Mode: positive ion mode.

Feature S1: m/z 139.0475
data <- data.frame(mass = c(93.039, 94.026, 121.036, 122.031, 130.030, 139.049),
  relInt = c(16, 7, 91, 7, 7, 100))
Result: Fragments: 121.036 C4H6N2NaO+, 94.026 C3H5NNaO+. Ion formula probably C4H8N2NaO2+. RT 0.3 min.

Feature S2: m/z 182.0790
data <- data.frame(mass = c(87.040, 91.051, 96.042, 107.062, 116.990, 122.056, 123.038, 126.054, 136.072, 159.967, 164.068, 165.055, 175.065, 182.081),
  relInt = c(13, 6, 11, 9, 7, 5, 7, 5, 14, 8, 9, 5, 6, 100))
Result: Composition C9H12NO3+; not identified further. A better scan would help confirm this. RT 0.3 min.

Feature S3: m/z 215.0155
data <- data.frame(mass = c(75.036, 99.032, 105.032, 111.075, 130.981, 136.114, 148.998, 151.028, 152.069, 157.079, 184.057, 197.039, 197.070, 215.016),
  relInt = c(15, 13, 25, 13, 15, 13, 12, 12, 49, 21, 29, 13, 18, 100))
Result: Composition C6H8NaO7+; not identified further. Another ion of the same compound would help confirm this. RT 0.3 min.

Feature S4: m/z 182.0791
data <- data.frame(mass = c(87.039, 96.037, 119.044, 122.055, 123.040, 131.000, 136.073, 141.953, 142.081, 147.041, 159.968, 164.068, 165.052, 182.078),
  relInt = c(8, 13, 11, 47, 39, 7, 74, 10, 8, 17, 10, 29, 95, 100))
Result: Precursor loses NH3 to 165.052, H2O to 164.068, H2O + NH3 to 147.041, CH2O2 to 136.073. RT 0.3 min.

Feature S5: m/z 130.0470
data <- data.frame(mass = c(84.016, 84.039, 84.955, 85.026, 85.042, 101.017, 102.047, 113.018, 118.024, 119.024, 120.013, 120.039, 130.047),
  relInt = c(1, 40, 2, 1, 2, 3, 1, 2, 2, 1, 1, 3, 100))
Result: Composition C3H9NNaO3+; not identified further. A better scan would help confirm this. RT 0.4 min.

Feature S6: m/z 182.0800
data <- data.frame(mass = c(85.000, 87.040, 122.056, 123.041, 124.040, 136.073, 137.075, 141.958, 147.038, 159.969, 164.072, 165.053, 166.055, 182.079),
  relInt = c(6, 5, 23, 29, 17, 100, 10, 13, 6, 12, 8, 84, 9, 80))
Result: Composition C9H12NO3+; not identified further. A better scan would help confirm this. RT 0.4 min.

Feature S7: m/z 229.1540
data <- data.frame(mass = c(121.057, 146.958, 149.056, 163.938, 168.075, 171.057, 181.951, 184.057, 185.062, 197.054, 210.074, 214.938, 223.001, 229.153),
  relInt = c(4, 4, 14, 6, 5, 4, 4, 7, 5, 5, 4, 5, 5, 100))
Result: Ion formula probably C11H21N2O3+. The call may need more than this one scan. RT 0.4 min.

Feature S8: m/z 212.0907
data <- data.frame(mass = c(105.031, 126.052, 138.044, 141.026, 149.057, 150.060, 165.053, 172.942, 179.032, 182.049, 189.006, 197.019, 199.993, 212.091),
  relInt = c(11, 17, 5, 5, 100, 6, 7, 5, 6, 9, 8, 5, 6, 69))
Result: Likely formula C10H10O4 ([M+NH4]+, ion C10H14NO4+). Much of the strong signal is not assigned to this ion. RT 0.5 min.

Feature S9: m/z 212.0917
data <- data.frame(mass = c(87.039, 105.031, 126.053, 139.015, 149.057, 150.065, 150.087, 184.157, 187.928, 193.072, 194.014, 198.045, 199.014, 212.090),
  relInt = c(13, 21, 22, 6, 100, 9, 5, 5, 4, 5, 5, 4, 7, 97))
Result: Ion formula probably C10H14NO4+. RT 0.5 min.

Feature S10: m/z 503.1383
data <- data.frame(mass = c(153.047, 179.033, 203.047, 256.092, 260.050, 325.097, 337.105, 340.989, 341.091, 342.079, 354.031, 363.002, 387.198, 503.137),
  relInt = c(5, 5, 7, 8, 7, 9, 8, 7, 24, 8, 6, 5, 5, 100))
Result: Precursor loses C12H20O10 to 179.033. RT 0.5 min.

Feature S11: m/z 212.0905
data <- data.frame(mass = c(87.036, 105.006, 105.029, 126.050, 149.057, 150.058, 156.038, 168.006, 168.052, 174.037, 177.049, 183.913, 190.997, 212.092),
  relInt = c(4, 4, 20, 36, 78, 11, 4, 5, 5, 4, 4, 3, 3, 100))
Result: Ion formula probably C10H14NO4+. Much of the strong signal is not assigned to this ion. RT 0.5 min.

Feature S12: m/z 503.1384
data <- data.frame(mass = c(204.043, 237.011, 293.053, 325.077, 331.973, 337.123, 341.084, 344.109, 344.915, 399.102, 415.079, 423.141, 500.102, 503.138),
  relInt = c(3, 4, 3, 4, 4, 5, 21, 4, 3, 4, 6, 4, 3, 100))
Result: Precursor loses C6H10O5 to 341.084. RT 0.5 min.

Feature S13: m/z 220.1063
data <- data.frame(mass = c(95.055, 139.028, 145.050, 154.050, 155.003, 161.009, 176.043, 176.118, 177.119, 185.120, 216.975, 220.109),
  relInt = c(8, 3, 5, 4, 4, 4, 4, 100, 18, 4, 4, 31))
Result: Formula candidates: C11H14N3O2+ (score 0.18, explains 52%). RT 0.7 min.

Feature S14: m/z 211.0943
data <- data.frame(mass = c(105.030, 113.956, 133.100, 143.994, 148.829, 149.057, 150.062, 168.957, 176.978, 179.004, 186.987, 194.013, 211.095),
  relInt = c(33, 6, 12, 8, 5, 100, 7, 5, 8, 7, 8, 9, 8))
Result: Likely 2-(2-Hydroxyethoxy)ethyl benzoate, O=C(OCCOCCO)c1ccccc1 (C11H14O4, [M+H]+). Likely class: Benzene and substituted derivatives. A better scan would help confirm this. RT 0.9 min.
Chance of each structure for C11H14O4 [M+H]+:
  2-(2-Hydroxyethoxy)ethyl benzoate, O=C(OCCOCCO)c1ccccc1: 77%
  not listed: 23%

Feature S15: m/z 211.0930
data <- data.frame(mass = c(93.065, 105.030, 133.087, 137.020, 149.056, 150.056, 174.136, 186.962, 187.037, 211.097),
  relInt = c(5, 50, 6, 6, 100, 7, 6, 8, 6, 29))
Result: Ion formula probably C9H16NaO4+. A better scan would help confirm this. RT 0.9 min.

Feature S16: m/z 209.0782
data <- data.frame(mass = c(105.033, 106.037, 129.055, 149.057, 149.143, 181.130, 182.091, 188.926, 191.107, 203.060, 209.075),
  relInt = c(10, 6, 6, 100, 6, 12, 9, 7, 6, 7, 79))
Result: Ion formula probably C9H14NaO4+. A better scan would help confirm this. RT 1.2 min.

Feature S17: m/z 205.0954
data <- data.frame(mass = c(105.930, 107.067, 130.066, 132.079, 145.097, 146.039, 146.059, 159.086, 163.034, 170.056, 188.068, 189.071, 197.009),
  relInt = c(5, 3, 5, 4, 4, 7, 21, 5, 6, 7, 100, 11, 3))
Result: Likely Tryptophan, NC(Cc1c[nH]c2ccccc12)C(=O)O (C11H12N2O2, [M+H]+). A better scan would help confirm this. RT 1.3 min.
Chance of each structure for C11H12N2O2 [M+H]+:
  Tryptophan, NC(Cc1c[nH]c2ccccc12)C(=O)O: 72%
  not listed: 28%

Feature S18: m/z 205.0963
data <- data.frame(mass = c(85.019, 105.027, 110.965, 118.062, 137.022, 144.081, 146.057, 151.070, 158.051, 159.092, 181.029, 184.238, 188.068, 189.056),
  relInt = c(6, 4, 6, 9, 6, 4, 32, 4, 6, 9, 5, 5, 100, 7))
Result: Likely Tryptophan, NC(Cc1c[nH]c2ccccc12)C(=O)O (C11H12N2O2, [M+H]+). Likely class: Indoles and derivatives. A better scan would help confirm this. RT 1.4 min.
Chance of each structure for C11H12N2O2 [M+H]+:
  Tryptophan, NC(Cc1c[nH]c2ccccc12)C(=O)O: 87%
  not listed: 13%

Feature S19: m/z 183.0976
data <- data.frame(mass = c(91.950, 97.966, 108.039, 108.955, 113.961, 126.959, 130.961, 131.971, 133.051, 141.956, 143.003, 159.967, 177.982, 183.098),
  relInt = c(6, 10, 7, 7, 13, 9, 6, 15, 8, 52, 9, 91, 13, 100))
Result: Likely inorganic or metal-containing ion. RT 1.4 min.

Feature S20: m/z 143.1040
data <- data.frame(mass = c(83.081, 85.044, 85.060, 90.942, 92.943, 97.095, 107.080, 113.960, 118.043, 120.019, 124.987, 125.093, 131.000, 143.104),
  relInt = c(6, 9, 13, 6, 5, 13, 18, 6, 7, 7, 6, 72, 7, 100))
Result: Ion formula probably C6H16NaO2+. Another ion of the same compound would help confirm this. RT 1.4 min.

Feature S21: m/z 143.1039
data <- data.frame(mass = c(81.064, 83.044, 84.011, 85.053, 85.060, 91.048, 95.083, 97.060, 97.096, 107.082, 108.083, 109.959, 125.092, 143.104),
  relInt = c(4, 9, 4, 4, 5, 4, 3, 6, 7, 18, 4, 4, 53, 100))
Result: Ion formula probably C6H16NaO2+. Another ion of the same compound would help confirm this. RT 1.5 min.

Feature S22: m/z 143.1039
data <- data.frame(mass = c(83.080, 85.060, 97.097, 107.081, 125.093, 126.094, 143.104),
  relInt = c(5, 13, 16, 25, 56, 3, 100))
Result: Ion formula probably C6H16NaO2+. Another ion of the same compound would help confirm this. RT 1.5 min.

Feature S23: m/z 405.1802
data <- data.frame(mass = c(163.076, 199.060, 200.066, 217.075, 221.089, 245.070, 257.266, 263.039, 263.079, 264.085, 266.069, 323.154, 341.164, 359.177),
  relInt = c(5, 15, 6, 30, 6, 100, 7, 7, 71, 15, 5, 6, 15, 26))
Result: Ion formula probably C24H25N2O4+. A better scan would help confirm this. RT 1.5 min.

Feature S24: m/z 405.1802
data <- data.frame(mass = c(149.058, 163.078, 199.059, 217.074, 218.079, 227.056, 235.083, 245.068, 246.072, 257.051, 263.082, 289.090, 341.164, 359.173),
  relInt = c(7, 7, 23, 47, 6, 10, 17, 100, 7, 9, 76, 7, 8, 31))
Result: Ion formula probably C24H25N2O4+. A better scan would help confirm this. RT 1.5 min.

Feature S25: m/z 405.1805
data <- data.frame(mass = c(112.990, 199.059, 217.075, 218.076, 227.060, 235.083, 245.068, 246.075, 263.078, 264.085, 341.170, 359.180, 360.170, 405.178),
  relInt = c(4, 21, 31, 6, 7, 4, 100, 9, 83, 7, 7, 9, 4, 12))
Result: Ion formula probably C24H25N2O4+. A better scan would help confirm this. RT 1.5 min.

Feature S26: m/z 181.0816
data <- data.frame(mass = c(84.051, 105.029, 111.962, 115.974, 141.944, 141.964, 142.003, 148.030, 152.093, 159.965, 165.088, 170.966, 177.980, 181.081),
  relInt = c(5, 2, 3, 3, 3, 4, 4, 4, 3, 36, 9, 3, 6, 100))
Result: Likely inorganic or metal-containing ion. A better scan would help confirm this. RT 1.7 min.

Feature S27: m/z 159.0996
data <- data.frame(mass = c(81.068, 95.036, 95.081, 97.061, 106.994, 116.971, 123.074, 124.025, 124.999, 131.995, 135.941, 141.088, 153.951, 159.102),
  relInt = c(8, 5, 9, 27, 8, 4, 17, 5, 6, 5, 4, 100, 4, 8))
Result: Composition C8H15O3+; not identified further. A better scan would help confirm this. RT 1.7 min.

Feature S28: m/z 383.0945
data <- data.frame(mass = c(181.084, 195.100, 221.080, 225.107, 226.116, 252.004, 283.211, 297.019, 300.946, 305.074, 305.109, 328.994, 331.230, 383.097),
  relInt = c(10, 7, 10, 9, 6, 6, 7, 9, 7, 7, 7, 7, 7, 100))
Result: Assigned ions: 297.019 C10H10NaO9+, 221.080 C12H13O4+. Ion formula probably C15H20NaO10+. RT 1.8 min.

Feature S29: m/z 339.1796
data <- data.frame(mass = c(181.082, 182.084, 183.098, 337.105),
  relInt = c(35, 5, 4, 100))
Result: Ion formula probably C16H28NaO6+. Much of the strong signal is not assigned to this ion. RT 1.8 min.

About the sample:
Species: Homo sapiens
Mass spectrometer: maXis
Material: skin
Clinical group: healthy
Study: DrugMetabolism
MassIVE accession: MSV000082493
